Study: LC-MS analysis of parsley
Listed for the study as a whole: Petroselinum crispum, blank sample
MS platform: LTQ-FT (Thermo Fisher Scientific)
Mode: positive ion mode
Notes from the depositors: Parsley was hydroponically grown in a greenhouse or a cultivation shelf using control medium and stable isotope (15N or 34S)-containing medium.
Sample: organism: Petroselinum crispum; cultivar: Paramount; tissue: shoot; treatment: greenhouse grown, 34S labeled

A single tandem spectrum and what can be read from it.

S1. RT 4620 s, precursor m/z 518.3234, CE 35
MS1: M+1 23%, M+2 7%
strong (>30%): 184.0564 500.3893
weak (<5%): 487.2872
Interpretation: Tentative composition C26H49NO7P+. A better scan would help confirm this. Much of the strong signal is not assigned to this ion.
